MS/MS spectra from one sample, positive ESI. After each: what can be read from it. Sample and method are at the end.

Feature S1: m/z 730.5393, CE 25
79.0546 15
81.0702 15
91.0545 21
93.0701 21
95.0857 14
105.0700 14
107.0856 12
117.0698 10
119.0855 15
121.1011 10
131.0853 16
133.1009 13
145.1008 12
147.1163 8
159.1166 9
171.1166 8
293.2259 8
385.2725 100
The ion is C47H72NO5+. RT = 537 s.
Assigned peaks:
  293.2259: C22H29+
  171.1166: C13H15+
  159.1166: C12H15+
  147.1163: C11H15+
  145.1008: C11H13+
  133.1009: C10H13+
  131.0853: C10H11+
  121.1011: C9H13+
  119.0855: C9H11+
  117.0698: C9H9+
  107.0856: C8H11+
  105.0700: C8H9+
  95.0857: C7H11+
  93.0701: C7H9+
  91.0545: C7H7+
  81.0702: C6H9+
  79.0546: C6H7+

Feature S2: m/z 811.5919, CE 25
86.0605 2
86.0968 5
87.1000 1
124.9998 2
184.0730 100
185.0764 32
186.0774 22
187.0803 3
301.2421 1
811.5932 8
Best ion formula, uncertain: C45H84N2O8P+. This ion alone may not settle the call. RT = 538 s.
Assigned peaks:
  811.5932: C45H84N2O8P+ (precursor)
  184.0730: C5H15NO4P+
  86.0968: C5H12N+

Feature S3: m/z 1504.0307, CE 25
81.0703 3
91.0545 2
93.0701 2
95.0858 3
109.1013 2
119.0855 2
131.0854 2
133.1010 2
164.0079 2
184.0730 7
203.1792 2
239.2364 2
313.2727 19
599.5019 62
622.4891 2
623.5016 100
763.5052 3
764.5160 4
Best ion formula, uncertain: C84H149N2O16P2+. This ion alone may not settle the call. Much of the strong signal is not assigned to this ion. RT = 538 s

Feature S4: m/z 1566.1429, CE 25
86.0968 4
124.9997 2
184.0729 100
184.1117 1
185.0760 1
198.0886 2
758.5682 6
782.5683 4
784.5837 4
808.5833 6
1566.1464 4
Best ion formula, uncertain: C86H164N2NaO16P2+. RT = 539 s

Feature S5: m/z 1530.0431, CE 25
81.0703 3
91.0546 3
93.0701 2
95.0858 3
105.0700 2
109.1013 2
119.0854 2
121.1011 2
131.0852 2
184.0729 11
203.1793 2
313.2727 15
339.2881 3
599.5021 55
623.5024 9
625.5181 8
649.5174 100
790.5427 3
Best ion formula, uncertain: C84H152N2NaO16P2+. This ion alone may not settle the call. Much of the strong signal is not assigned to this ion. RT = 539 s

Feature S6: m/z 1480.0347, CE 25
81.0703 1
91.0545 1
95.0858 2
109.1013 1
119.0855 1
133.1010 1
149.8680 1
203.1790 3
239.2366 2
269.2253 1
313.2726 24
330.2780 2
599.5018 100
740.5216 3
The ion is C82H149N2O16P2+. This ion alone may not settle the call. Much of the strong signal is not assigned to this ion. RT = 539 s

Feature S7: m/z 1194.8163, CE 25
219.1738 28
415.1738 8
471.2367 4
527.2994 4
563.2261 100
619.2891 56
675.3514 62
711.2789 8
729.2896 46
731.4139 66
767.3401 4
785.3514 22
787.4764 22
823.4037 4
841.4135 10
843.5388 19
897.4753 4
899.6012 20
Best ion formula, uncertain: C73H112NO12+. RT = 539 s.
Assigned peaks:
  899.6012: C56H83O9+
  843.5388: C52H75O9+
  787.4764: C48H67O9+
  785.3514: C45H53O12+
  731.4139: C44H59O9+
  729.2896: C41H45O12+
  675.3514: C40H51O9+
  471.2367: C27H35O7+

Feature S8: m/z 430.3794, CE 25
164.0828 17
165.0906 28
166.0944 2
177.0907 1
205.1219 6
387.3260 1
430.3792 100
Tentative formulas, best first: C27H48N3O+ (91% of fragment height). RT = 539 s

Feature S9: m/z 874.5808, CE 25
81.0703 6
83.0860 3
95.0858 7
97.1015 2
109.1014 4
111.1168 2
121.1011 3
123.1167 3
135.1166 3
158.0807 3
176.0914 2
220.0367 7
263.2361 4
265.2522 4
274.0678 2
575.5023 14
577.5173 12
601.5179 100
By mass alone: 95.0858 C7H11+, 81.0703 C6H9+. RT = 541 s

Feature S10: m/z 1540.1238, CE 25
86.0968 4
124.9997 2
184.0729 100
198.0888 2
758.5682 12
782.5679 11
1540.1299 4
Likely the lipid PE 38:3 (C43H80NO8P, [2M+H]+). This ion alone may not settle the call. RT = 541 s.
Assigned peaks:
  1540.1299: C86H161N2O16P2+ (precursor)
  184.0729: C5H15NO4P+

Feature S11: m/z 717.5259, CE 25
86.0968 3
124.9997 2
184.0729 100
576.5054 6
Best ion formula, uncertain: C39H75NO8P+. What was isolated is the M+1 isotope of that ion. The spectrum may be mixed. RT = 542 s

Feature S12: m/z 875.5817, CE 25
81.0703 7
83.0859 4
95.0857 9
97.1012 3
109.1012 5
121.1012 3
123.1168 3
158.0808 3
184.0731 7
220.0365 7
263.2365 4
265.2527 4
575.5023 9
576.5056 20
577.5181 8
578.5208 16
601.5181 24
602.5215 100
By mass alone: 95.0857 C7H11+, 81.0703 C6H9+. RT = 542 s

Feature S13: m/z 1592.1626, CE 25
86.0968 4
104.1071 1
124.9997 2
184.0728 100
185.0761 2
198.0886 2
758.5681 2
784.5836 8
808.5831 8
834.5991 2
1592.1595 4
Best ion formula, uncertain: C90H165N2O16P2+. RT = 543 s.
Assigned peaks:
  1592.1595: C90H165N2O16P2+ (precursor)
  184.0728: C5H15NO4P+
  86.0968: C5H12N+

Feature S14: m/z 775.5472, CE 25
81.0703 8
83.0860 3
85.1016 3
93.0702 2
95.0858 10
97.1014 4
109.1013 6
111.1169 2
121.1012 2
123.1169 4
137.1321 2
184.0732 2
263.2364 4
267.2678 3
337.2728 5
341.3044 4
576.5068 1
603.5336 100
Best ion formula, uncertain: C42H80O10P+. RT = 543 s.
Assigned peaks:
  603.5336: C39H71O4+
  123.1169: C9H15+
  109.1013: C8H13+
  95.0858: C7H11+
  81.0703: C6H9+

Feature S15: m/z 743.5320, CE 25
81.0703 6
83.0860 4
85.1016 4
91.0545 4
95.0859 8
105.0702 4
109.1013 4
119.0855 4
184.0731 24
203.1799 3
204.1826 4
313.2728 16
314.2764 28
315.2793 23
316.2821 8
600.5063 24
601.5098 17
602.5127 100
Best ion formula, uncertain: C40H76N2O8P+. This ion alone may not settle the call. RT = 544 s

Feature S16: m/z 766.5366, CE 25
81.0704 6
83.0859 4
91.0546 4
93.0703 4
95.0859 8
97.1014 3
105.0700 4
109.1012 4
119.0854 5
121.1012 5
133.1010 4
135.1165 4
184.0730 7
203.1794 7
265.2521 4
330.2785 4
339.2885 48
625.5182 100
The ion is C43H77NO8P+. RT = 545 s

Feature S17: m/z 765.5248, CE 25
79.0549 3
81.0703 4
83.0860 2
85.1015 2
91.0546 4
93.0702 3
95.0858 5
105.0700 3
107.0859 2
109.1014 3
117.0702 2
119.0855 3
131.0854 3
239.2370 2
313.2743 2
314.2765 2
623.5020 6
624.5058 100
The ion is C43H75NO8P+. What was isolated is the M+1 isotope of that ion. RT = 546 s

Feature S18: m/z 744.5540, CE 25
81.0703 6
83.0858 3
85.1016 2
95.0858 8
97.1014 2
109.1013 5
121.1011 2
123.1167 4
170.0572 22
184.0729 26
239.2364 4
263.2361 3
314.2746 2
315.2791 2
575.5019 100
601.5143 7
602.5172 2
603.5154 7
The ion is C41H79NO8P+. RT = 546 s

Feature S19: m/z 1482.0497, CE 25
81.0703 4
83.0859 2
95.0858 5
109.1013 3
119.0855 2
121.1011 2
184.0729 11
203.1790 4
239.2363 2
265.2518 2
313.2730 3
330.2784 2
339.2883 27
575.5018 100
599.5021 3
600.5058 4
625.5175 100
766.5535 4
Best ion formula, uncertain: C80H152N2NaO16P2+. This ion alone may not settle the call. Much of the strong signal is not assigned to this ion. RT = 547 s

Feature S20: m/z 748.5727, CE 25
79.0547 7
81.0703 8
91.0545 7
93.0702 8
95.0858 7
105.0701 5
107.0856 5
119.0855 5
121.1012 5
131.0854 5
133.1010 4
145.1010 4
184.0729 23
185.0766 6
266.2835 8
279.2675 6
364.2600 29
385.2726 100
By mass alone: 131.0854 C10H11+, 119.0855 C9H11+, 107.0856 C8H11+, 105.0701 C8H9+, 95.0858 C7H11+, 93.0702 C7H9+, 91.0545 C7H7+, 81.0703 C6H9+, 79.0547 C6H7+. The spectrum may be mixed. RT = 549 s

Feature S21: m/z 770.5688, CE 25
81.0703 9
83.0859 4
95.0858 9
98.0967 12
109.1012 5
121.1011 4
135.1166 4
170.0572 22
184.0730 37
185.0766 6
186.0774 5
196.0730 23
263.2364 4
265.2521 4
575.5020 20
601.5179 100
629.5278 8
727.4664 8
By mass alone: 109.1012 C8H13+, 98.0967 C6H12N+, 95.0858 C7H11+, 81.0703 C6H9+. RT = 549 s

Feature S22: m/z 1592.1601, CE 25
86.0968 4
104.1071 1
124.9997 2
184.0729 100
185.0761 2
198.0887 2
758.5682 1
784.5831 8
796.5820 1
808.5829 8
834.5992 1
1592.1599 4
Best ion formula, uncertain: C90H165N2O16P2+. RT = 550 s.
Assigned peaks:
  1592.1599: C90H165N2O16P2+ (precursor)
  184.0729: C5H15NO4P+
  86.0968: C5H12N+

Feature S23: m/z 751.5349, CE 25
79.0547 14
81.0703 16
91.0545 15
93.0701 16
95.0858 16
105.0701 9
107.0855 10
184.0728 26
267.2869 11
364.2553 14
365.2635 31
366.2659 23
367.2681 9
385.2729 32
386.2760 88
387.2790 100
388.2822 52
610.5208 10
By mass alone: 107.0855 C8H11+, 105.0701 C8H9+, 95.0858 C7H11+, 93.0701 C7H9+, 91.0545 C7H7+, 81.0703 C6H9+, 79.0547 C6H7+. Commonly read as 91.0545 (benzyl or tropylium), though other structures fit. RT = 551 s

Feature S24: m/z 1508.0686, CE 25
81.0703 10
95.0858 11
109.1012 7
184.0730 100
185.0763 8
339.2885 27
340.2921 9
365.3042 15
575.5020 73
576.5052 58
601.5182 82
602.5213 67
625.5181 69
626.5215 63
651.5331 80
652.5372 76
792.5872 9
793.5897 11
Best ion formula, uncertain: C84H153N2O16P2+. This ion alone may not settle the call. Much of the strong signal is not assigned to this ion. RT = 552 s

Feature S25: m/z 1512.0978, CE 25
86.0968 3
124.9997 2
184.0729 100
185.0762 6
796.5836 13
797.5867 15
Likely the lipid PC 34:3 (C42H78NO8P, [2M+H]+). This ion alone may not settle the call. RT = 553 s.
Assigned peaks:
  184.0729: C5H15NO4P+

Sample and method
Mass spectrometer: Thermo Q Exactive Plus Orbitrap
Study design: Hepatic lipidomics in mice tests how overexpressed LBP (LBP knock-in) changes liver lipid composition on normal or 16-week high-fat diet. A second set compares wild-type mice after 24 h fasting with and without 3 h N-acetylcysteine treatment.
Run type: pooled QC
Method: positive mode, reversed phase C18
Sample: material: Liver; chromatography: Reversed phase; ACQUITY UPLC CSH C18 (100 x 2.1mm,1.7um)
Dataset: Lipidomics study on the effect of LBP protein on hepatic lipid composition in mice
